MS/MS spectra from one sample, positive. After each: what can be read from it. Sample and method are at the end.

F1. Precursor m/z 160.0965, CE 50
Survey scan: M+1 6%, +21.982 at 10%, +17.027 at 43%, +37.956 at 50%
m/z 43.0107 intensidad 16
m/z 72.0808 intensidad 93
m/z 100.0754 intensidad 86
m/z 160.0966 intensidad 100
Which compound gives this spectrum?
C7H14NO3+; most likely C7H13NO3 as [M+H]+. No structure assigned. Likely class: Carboxylic acids and derivatives. Estimated probability 0.75. Observed at 8.2 min.
Annotated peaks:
  160.0966 C7H14NO3+ (precursor)
  100.0754 C5H10NO+ loss of C2H4O2
  72.0808 C4H10N+ loss of C3H4O3

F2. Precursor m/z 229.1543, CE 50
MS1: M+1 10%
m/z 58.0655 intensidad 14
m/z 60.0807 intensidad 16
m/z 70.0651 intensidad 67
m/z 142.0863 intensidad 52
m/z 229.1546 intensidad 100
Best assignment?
C11H21N2O3+; most likely C11H20N2O3 as [M+H]+. No structure assigned. Estimated probability 0.79. Observed at 8.2 min.
Annotated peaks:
  229.1546 C11H21N2O3+ (precursor)
  142.0863 C7H12NO2+ loss of C4H9NO
  70.0651 C4H8N+ loss of C7H13NO3
  60.0807 C3H10N+ loss of C8H11NO3
  58.0655 C3H8N+ loss of C8H13NO3

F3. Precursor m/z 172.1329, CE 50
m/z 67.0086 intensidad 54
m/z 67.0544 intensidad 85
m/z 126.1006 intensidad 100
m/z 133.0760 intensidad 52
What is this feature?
Composition C9H18NO2+; not identified further. Some main peaks are unassigned, so the spectrum may be mixed. The spectrum may be mixed. Observed at 8.2 min.

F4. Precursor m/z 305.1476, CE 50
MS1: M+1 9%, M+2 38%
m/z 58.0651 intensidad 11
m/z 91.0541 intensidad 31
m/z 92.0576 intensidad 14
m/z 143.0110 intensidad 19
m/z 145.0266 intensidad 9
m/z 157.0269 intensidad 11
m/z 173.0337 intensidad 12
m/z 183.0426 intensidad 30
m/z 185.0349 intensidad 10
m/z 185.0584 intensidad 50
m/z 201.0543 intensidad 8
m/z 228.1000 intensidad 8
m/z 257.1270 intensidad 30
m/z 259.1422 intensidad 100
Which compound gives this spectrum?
Mass differences fit CH2O2 to 259.1422. Fragments with one fitting formula: 91.0541 C7H7+, 58.0651 C3H8N+. No confident formula. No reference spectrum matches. Observed at 8.2 min.

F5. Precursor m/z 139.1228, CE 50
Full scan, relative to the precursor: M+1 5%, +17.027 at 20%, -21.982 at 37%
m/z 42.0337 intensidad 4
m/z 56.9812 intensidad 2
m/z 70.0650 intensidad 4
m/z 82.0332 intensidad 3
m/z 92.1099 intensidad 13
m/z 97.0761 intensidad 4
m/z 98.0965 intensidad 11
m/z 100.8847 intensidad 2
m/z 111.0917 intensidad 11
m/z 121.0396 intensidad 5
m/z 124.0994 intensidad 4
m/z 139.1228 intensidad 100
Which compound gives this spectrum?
Composition C8H15N2+; not identified further. Estimated probability 1.00. Observed at 8.2 min.
Annotated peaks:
  139.1228 C8H15N2+ (precursor)
  111.0917 C6H11N2+ loss of C2H4
  98.0965 C6H12N+ loss of C2H3N
  97.0761 C5H9N2+ loss of C3H6
  70.0650 C4H8N+ loss of C4H7N
  42.0337 C2H4N+ loss of C6H11N

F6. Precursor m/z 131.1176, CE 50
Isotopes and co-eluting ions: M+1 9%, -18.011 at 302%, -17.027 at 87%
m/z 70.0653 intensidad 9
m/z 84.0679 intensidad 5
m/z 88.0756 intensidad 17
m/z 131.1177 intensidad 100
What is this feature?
C6H15N2O+; most likely C6H14N2O as [M+H]+. No structure assigned. Estimated probability 0.80. Observed at 8.1 min.
Annotated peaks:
  131.1177 C6H15N2O+ (precursor)
  88.0756 C4H10NO+ loss of C2H5N
  70.0653 C4H8N+ loss of C2H7NO
Ranked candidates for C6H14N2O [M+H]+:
  1-Piperazineethanol, OCCN1CCNCC1: 0.15
  other: 0.85

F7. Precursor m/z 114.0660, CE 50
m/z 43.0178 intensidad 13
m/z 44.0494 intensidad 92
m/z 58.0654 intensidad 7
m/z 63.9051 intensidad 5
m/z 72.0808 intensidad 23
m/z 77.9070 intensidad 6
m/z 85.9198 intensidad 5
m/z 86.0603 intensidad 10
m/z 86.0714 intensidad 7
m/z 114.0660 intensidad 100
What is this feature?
Likely Creatinine, CN1CC(=O)NC1=N (C4H7N3O, [M+H]+). Likely class: Carboxylic acids and derivatives. Estimated probability 0.87. The spectrum may be mixed. Observed at 8.1 min.
Annotated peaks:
  114.0660 C4H8N3O+ (precursor)
  86.0714 C3H8N3+ loss of CO
  58.0654 C3H8N+ loss of CN2O
  44.0494 C2H6N+ loss of C2H2N2O
  43.0178 C2H3O+ loss of C2H5N3
Ranked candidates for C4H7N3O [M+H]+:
  Creatinine, CN1CC(=O)NC1=N: 0.87
  other: 0.13

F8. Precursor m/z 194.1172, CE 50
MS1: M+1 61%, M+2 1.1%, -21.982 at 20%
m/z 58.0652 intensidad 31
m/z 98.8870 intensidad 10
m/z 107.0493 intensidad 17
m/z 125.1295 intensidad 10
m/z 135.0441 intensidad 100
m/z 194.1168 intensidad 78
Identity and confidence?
Mass differences fit C3H9N to 135.0441. Fragments with one fitting formula: 107.0493 C7H7O+, 58.0652 C3H8N+. No confident formula. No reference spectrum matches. Observed at 8.3 min.

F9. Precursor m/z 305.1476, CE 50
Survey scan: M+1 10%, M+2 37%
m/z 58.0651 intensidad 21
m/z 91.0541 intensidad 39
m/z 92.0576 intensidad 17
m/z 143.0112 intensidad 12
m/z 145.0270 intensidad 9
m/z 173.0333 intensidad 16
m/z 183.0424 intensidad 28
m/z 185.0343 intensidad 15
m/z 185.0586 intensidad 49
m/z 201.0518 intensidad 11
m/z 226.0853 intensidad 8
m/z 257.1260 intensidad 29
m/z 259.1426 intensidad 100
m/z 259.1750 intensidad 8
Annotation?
Mass differences fit CH2O2 to 259.1426. Fragments with one fitting formula: 91.0541 C7H7+, 58.0651 C3H8N+. No confident formula. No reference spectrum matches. Observed at 8.2 min.

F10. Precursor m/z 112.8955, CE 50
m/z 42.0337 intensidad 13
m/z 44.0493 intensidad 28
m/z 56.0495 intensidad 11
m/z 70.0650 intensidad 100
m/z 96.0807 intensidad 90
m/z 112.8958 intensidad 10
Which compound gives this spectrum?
No confident formula. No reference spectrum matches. The spectrum may be mixed. Observed at 8.1 min.

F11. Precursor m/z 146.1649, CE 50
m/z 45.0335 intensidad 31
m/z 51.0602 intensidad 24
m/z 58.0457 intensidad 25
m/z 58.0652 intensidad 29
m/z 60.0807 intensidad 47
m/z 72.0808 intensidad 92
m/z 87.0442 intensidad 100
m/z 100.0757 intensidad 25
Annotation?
C7H20N3+; most likely C7H19N3 as [M+H]+. No structure assigned. The spectrum may be mixed. Observed at 8.3 min.

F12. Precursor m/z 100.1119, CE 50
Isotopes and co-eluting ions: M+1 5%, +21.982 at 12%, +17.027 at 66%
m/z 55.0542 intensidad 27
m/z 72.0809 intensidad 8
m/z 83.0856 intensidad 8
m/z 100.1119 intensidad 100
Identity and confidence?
C6H14N+; most likely C6H13N as [M+H]+. No structure assigned. Likely class: Organonitrogen compounds. Estimated probability 0.88. Observed at 8.2 min.
Annotated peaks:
  100.1119 C6H14N+ (precursor)
  83.0856 C6H11+ loss of NH3
  72.0809 C4H10N+ loss of C2H4
  55.0542 C4H7+ loss of C2H7N
Ranked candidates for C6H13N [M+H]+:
  Cyclohexylamine, NC1CCCCC1: 0.12
  2,2,3,3-tetramethylaziridine, CC1(C)NC1(C)C: 0.04
  other: 0.84

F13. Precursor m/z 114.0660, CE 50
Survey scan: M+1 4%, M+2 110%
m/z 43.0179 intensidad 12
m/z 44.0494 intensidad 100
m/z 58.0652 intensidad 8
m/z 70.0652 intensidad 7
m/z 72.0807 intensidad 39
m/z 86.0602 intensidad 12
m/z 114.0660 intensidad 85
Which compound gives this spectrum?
Likely Creatinine, CN1CC(=O)NC1=N (C4H7N3O, [M+H]+). Likely class: Carboxylic acids and derivatives. Estimated probability 0.87. Observed at 8.3 min.
Annotated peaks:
  114.0660 C4H8N3O+ (precursor)
  58.0652 C3H8N+ loss of CN2O
  44.0494 C2H6N+ loss of C2H2N2O
  43.0179 C2H3O+ loss of C2H5N3
Ranked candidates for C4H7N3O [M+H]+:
  Creatinine, CN1CC(=O)NC1=N: 0.87
  other: 0.13

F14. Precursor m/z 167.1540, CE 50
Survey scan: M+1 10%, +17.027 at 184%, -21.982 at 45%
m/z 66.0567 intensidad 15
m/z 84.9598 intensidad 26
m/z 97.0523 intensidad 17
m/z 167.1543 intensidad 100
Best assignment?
Tentative composition C10H19N2+. Observed at 8.1 min.

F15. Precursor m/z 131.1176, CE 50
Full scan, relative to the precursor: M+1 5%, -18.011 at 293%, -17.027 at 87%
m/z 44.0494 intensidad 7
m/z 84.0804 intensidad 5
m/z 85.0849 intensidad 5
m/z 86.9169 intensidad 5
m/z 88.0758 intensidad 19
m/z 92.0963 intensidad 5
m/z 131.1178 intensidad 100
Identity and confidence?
Tentatively 1-Piperazineethanol, OCCN1CCNCC1 (C6H14N2O, [M+H]+). Estimated probability 0.57. Observed at 8.2 min.
Annotated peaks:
  131.1178 C6H15N2O+ (precursor)
  88.0758 C4H10NO+ loss of C2H5N
  84.0804 C5H10N+ loss of CH5NO
  44.0494 C2H6N+ loss of C4H9NO
Ranked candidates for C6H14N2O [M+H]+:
  1-Piperazineethanol, OCCN1CCNCC1: 0.57
  other: 0.43

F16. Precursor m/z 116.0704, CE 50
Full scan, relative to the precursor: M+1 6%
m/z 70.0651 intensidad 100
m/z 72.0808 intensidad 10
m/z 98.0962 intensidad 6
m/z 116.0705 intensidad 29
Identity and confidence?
C5H10NO2+; most likely C5H9NO2 as [M+H]+. No structure assigned. Likely class: Carboxylic acids and derivatives. Estimated probability 0.76. Observed at 8.3 min.
Annotated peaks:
  116.0705 C5H10NO2+ (precursor)
  72.0808 C4H10N+ loss of CO2
  70.0651 C4H8N+ loss of CH2O2
Ranked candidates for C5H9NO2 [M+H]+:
  Proline, O=C(O)C1CCCN1: 0.37
  Allylglycine, C=CCC(N)C(=O)O: 0.03
  other: 0.60

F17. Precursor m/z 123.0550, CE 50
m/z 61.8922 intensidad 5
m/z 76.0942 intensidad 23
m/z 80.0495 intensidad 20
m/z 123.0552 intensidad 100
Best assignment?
Tentative composition C6H7N2O+. The spectrum may be mixed. Observed at 8.2 min.

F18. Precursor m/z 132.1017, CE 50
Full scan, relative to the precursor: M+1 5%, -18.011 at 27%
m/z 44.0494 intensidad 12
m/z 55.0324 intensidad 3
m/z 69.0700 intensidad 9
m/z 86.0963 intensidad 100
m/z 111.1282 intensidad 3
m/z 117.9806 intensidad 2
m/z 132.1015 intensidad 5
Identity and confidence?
Likely Leucine, CC(C)CC(N)C(=O)O or a close isomer (C6H13NO2, [M+H]+). Likely class: Carboxylic acids and derivatives. Estimated probability 0.82. Observed at 8.2 min.
Annotated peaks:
  132.1015 C6H14NO2+ (precursor)
  86.0963 C5H12N+ loss of CH2O2
  69.0700 C5H9+ loss of CH5NO2
  44.0494 C2H6N+ loss of C4H8O2
Ranked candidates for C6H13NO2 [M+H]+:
  Leucine, CC(C)CC(N)C(=O)O: 0.82
  other: 0.18

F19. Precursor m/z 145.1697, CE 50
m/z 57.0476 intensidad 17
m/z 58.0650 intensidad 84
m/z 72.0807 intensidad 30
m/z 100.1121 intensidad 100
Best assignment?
C8H21N2+; most likely C8H20N2 as [M+H]+. No structure assigned. Likely class: Organonitrogen compounds. Estimated probability 0.86. The spectrum may be mixed. Observed at 8.2 min.
Annotated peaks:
  100.1121 C6H14N+ loss of C2H7N
  72.0807 C4H10N+ loss of C4H11N
  58.0650 C3H8N+ loss of C5H13N
Ranked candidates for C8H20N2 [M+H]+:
  1-N,1-N,3-N,3-N-tetramethylbutane-1,3-diamine, CC(CCN(C)C)N(C)C: 0.28
  N'-ethyl-N,N-dimethyl-N'-propylmethanediamine, CCCN(CC)CN(C)C: 0.07
  other: 0.65

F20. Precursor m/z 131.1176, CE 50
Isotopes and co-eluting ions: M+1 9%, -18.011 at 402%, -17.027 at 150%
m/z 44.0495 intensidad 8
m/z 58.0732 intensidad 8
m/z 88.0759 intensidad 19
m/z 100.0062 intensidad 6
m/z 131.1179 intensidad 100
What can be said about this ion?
C6H15N2O+; most likely C6H14N2O as [M+H]+. No structure assigned. Estimated probability 0.78. Observed at 8.3 min.
Annotated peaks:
  131.1179 C6H15N2O+ (precursor)
  88.0759 C4H10NO+ loss of C2H5N
  44.0495 C2H6N+ loss of C4H9NO

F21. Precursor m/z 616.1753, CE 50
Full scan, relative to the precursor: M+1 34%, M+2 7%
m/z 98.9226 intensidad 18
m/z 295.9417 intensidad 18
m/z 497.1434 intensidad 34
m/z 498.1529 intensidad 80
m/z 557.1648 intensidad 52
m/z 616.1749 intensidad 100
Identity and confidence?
Candidate ion formulas, none certain: C24H36NNaO14P+, score 0.14. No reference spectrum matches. Observed at 8.3 min.

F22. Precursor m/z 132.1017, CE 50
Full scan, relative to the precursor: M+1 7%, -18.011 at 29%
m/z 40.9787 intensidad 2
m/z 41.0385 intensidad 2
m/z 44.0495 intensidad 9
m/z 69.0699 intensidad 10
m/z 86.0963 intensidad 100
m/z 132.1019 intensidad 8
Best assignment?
Likely Leucine, CC(C)CC(N)C(=O)O or a close isomer (C6H13NO2, [M+H]+). Estimated probability 0.82. Observed at 8.2 min.
Annotated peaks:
  132.1019 C6H14NO2+ (precursor)
  86.0963 C5H12N+ loss of CH2O2
  69.0699 C5H9+ loss of CH5NO2
  44.0495 C2H6N+ loss of C4H8O2
Ranked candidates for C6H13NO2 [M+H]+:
  Leucine, CC(C)CC(N)C(=O)O: 0.82
  other: 0.18

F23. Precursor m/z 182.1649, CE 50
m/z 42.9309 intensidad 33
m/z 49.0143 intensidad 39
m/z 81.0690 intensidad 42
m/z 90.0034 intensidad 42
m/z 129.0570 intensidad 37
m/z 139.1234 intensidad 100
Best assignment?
Composition C10H20N3+; not identified further. A better scan would help confirm this. Some main peaks are unassigned, so the spectrum may be mixed. The spectrum may be mixed. Observed at 8.2 min.

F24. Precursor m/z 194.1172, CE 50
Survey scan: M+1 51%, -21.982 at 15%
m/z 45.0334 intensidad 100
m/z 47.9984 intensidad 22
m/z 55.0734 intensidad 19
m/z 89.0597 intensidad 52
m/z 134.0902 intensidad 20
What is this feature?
Fragments with one fitting formula: 89.0597 C4H9O2+, 45.0334 C2H5O+. No confident formula. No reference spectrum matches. Observed at 8.2 min.

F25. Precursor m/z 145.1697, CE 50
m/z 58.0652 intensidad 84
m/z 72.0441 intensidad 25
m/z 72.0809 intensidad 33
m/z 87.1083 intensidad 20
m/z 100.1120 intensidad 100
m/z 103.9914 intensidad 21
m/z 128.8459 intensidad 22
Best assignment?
C8H21N2+; most likely C8H20N2 as [M+H]+. No structure assigned. Estimated probability 0.81. The spectrum may be mixed. Observed at 8.1 min.
Annotated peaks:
  100.1120 C6H14N+ loss of C2H7N
  72.0809 C4H10N+ loss of C4H11N
  58.0652 C3H8N+ loss of C5H13N

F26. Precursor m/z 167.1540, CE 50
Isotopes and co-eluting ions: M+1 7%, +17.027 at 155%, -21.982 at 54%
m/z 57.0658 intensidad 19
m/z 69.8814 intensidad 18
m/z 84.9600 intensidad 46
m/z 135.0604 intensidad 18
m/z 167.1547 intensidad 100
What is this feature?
Composition C10H19N2+; not identified further. This ion alone may not settle the call. Some main peaks are unassigned, so the spectrum may be mixed. Observed at 8.2 min.

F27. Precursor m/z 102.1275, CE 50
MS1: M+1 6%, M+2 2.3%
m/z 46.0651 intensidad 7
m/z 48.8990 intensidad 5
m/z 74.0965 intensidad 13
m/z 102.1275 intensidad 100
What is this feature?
C6H16N+; most likely C6H15N as [M+H]+. No structure assigned. Likely class: Organonitrogen compounds. Estimated probability 0.84. Observed at 8.1 min.
Annotated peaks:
  102.1275 C6H16N+ (precursor)
  74.0965 C4H12N+ loss of C2H4
  46.0651 C2H8N+ loss of C4H8
Ranked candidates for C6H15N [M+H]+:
  Triethylamine, CCN(CC)CC: 0.48
  hexylamine, CCCCCCN: 0.05
  other: 0.47

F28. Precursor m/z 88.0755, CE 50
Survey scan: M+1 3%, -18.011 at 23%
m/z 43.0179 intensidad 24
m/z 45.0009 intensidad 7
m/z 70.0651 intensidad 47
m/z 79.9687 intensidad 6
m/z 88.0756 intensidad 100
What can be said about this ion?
C4H10NO+; most likely C4H9NO as [M+H]+. No structure assigned. Estimated probability 0.80. Observed at 8.2 min.
Annotated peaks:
  88.0756 C4H10NO+ (precursor)
  70.0651 C4H8N+ loss of H2O
  43.0179 C2H3O+ loss of C2H7N
Ranked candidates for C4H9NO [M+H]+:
  3-aminobut-3-en-2-ol, C=C(N)C(C)O: 0.10
  2-(1-Aziridinyl)ethanol, OCCN1CC1: 0.05
  (1-methylaziridin-2-yl)methanol, CN1CC1CO: 0.04
  other: 0.81

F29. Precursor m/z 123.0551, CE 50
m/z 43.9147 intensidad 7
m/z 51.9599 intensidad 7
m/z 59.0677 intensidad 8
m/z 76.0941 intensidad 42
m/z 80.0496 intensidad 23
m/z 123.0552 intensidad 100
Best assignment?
Tentative composition C6H7N2O+. The spectrum may be mixed. Observed at 8.1 min.

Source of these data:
Sample origin: Homo sapiens (uninfected)
Instrument: Thermo Orbitrap Exploris 240
Health: uninfected
Treatment: vehicle (DMSO)
Material: red blood cells
Time: 8 h
This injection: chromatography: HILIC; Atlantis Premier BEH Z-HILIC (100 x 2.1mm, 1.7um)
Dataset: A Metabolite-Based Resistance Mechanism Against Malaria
